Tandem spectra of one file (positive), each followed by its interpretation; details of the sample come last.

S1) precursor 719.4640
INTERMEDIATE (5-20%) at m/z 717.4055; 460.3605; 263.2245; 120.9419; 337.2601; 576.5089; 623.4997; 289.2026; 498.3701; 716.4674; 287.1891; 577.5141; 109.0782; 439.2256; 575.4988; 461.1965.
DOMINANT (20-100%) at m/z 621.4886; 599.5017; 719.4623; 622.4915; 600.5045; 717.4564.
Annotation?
A weak lead: PA 36:4, C39H69O8P, [M+Na]+. Elutes at 400 s.
Fragment ions: 439.2256 = C23H36O6P+ | 599.5017 = C37H68NaO4+ (loss of C2HO4P) | 621.4886 = C39H66NaO4+ (loss of H3PO4) | 623.4997 = C39H68NaO4+ (loss of HO4P) | 719.4623 = C39H69NaO8P+ precursor

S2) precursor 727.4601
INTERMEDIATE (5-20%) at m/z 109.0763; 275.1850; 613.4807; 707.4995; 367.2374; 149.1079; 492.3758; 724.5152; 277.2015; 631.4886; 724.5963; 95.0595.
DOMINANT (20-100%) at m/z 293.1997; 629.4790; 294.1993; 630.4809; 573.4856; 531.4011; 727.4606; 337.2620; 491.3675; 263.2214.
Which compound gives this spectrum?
Mass differences fit H3PO4 to 629.4790. Fragments with one fitting formula: 109.0763 C6H9N2+, 95.0595 C5H7N2+. Elutes at 402 s.

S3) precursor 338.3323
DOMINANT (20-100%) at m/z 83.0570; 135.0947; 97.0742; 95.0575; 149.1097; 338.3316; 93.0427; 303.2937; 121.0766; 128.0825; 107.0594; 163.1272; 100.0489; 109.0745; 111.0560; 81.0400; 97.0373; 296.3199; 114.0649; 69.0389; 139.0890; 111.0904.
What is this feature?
Mass differences fit H2O + NH3 to 303.2937, C2H2O to 296.3199. Fragments with one fitting formula: 111.0560 C5H7N2O+. Elutes at 408 s.

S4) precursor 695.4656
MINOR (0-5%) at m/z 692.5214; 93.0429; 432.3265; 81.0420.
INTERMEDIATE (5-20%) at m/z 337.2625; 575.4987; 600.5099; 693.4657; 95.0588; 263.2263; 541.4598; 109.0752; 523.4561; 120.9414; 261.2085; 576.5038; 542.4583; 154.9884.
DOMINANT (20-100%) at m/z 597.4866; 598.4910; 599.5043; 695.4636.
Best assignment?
Tentative composition C39H68O8P+. Elutes at 414 s.
Fragment ions: 154.9884 = C6H4O3P+ | 541.4598 = C36H61O3+ (loss of C3H7O5P) | 597.4866 = C39H65O4+ (loss of H3PO4) | 599.5043 = C39H67O4+ (loss of HO4P) | 695.4636 = C39H68O8P+ precursor

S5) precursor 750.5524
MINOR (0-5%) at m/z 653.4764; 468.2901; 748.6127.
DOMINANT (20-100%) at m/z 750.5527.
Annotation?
Tentative composition C43H76NO9+. A better scan would help confirm this. Elutes at 426 s.

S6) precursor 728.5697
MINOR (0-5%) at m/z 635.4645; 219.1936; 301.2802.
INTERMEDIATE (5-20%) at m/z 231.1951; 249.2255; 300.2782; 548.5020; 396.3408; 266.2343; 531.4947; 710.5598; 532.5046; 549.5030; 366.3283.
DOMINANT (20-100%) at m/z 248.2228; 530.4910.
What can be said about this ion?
Probably HexCer 35:2;O3, C41H77NO9, as [M+H]+. Elutes at 427 s.
Fragment ions: 231.1951 = C13H27O3+ | 248.2228 = C13H30NO3+ | 396.3408 = C28H44O+• | 548.5020 = C35H66NO3+ (loss of C6H12O6) | 710.5598 = C41H76NO8+ (loss of H2O)

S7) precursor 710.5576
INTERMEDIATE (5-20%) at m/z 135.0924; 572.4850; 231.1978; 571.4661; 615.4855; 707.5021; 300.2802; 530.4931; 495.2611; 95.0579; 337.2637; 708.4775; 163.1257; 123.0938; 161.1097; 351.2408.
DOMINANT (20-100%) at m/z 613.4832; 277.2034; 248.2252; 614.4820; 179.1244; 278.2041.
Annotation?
Tentative composition C41H76NO8+. A better scan would help confirm this. Elutes at 428 s.

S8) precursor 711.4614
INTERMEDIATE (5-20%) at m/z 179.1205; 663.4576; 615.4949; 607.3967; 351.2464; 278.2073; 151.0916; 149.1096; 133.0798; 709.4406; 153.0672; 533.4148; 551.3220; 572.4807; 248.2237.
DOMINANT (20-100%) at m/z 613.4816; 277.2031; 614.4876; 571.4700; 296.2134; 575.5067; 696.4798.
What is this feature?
Tentative composition C39H68O9P+. Elutes at 431 s.
Fragment ions: 153.0672 = C5H14O3P+ | 296.2134 = C21H28O+• | 571.4700 = C37H63O4+ (loss of C2H5O5P) | 572.4807 = C37H64O4+• | 613.4816 = C39H65O5+ (loss of H3PO4) | 614.4876 = C39H66O5+• | 615.4949 = C39H67O5+ (loss of HO4P)

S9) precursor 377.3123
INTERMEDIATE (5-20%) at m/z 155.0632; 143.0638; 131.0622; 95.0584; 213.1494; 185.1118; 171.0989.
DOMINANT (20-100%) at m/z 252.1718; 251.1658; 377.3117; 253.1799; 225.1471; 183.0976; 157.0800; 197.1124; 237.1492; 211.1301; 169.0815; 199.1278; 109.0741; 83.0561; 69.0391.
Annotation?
Unassigned. Elutes at 433 s.

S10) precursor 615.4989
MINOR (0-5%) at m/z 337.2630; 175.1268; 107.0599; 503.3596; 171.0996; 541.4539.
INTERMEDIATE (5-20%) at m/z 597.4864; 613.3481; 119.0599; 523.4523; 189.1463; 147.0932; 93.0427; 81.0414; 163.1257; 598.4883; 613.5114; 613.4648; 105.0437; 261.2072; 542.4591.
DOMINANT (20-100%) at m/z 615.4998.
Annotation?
Mass differences fit H2O to 597.4864. Fragments with one fitting formula: 119.0599 C7H7N2+, 107.0599 C6H7N2+. Elutes at 434 s.

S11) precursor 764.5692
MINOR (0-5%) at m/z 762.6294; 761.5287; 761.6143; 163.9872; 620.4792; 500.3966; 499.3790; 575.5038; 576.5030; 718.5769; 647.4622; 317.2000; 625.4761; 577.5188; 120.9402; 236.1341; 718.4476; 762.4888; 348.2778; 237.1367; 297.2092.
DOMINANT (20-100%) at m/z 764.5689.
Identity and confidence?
Tentative composition C42H79NNaO9+. This ion alone may not settle the call. Elutes at 442 s.

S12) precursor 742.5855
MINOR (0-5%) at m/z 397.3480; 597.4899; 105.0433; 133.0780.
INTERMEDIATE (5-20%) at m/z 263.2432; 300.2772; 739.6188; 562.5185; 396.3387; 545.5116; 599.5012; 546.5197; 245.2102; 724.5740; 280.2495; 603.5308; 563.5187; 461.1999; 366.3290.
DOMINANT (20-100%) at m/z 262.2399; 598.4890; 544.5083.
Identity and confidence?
Tentative composition C42H80NO9+. Elutes at 443 s.

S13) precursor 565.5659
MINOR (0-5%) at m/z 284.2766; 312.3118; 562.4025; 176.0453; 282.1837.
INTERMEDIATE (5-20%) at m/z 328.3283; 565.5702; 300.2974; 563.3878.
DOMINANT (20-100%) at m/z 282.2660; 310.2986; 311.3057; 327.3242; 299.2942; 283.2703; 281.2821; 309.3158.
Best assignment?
Ranked ion formulas (unconfirmed): C36H73N2O2+ (score 0.14, explains 61%). Elutes at 448 s.

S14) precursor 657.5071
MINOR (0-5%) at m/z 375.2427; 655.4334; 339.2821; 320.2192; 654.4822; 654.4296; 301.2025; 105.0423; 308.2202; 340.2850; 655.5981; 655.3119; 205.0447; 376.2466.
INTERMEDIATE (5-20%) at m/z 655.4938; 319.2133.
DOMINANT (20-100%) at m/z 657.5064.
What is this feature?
Tentative composition C39H70NaO6+. This spectrum alone may not be enough to confirm it. Elutes at 452 s.

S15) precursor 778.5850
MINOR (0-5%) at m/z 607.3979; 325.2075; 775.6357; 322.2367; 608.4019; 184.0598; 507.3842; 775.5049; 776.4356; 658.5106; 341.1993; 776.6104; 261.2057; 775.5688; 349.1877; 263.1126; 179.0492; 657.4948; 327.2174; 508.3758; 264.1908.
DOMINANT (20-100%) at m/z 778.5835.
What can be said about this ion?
Tentative composition C43H81NNaO9+. This ion alone may not settle the call. Elutes at 454 s.
Fragment ions: 179.0492 = C13H7O+ | 184.0598 = C8H10NO4+ | 261.2057 = C14H29O4+ | 263.1126 = C11H19O7+ | 327.2174 = C18H31O5+ | 341.1993 = C21H27NO3+• | 658.5106 = C39H71NaO6+• | 778.5835 = C43H81NNaO9+ precursor

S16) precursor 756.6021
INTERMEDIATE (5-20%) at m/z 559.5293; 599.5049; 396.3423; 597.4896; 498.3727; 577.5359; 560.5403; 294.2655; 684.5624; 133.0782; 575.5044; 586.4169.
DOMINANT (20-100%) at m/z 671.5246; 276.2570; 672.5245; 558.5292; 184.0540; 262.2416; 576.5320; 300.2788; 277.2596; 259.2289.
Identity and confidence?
Tentative composition C43H82NO9+. A better scan would help confirm this. Elutes at 454 s.

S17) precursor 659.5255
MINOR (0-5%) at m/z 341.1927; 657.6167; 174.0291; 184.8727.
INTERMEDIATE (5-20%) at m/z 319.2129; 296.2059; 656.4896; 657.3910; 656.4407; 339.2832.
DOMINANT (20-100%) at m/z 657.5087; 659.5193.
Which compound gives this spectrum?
Ion formula C39H72NaO6+; adduct and structure open. A better scan would help confirm this. Elutes at 469 s.

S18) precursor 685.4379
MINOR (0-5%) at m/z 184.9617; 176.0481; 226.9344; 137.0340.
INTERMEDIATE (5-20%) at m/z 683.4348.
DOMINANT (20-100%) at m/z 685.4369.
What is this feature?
Tentative composition C42H63NaO4P+. This ion alone may not settle the call. Elutes at 504 s.

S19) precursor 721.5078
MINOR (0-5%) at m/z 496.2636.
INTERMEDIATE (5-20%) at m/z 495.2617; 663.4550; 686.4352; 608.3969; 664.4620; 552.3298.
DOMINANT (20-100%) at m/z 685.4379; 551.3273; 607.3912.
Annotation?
Tentative composition C44H70N2O4P+. This ion alone may not settle the call. Some main peaks are unassigned, so the spectrum may be mixed. Elutes at 508 s.

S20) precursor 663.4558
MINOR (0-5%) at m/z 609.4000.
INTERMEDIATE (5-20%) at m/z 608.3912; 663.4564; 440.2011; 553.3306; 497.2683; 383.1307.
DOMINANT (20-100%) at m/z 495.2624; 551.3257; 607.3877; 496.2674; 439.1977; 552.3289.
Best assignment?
Tentative composition C42H64O4P+. This ion alone may not settle the call. Elutes at 510 s.

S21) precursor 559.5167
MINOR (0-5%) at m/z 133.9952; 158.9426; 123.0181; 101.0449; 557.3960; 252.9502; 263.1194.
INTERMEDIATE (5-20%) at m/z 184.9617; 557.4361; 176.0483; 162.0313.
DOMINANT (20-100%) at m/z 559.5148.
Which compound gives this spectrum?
Reads as inorganic or metal-containing ion. A better scan would help confirm this. Elutes at 517 s.

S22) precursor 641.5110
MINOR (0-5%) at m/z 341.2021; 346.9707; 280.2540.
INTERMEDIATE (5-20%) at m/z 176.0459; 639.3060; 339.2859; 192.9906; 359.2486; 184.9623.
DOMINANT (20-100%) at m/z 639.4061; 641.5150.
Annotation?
Tentative composition C39H70NaO5+. A better scan would help confirm this. Elutes at 527 s.

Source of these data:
Source: Ramaria flavobrunnescens var. aromatica
Mass spectrometer: impact HD
Setting: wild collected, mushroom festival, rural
Material: mushroom fruiting body tissue
Extract: methanol
Dataset: Mount Pisgah Mushrooms 2019 Samples
Tags: Mushrooms, Mount Pisgah
